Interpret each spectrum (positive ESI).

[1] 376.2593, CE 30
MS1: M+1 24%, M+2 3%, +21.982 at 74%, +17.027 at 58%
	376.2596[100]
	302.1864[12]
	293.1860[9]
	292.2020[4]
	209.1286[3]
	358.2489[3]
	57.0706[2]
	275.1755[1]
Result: The ion is C21H34N3O3+. Retention 133 s.

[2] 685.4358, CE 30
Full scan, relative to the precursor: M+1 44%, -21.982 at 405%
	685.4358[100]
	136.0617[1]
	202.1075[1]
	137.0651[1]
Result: The ion is C42H63NaO4P+. This ion alone may not settle the call. Retention 133 s.

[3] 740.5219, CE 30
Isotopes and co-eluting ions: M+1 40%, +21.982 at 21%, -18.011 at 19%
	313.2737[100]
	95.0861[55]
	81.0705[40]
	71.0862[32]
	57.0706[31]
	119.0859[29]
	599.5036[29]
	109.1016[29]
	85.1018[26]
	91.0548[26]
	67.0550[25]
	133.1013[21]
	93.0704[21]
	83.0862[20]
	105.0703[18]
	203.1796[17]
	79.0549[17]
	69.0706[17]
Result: The ion is C41H75NO8P+. Likely class: Glycerophospholipids. Estimated probability 1.00. Retention 134 s.
Peak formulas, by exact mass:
- 203.1796 C15H23+
- 133.1013 C10H13+
- 119.0859 C9H11+
- 109.1016 C8H13+
- 105.0703 C8H9+
- 95.0861 C7H11+
- 93.0704 C7H9+
- 91.0548 C7H7+
- 85.1018 C6H13+
- 83.0862 C6H11+
- 81.0705 C6H9+
- 79.0549 C6H7+
- 71.0862 C5H11+
- 69.0706 C5H9+
- 67.0550 C5H7+
- 57.0706 C4H9+

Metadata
Organism or sample type: Mus musculus
Acquired on: Thermo Q Exactive HF-X Orbitrap
Study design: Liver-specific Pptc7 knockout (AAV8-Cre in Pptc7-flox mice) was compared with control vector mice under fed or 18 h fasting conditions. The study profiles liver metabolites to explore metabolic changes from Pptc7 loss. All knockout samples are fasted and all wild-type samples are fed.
Material: Liver
Method: HILIC positive mode
Genotype: hepatic Pptc7 knockout
Extract: acetonitrile/methanol/water 4/4/2
Treatment: fasting 18 h
Title: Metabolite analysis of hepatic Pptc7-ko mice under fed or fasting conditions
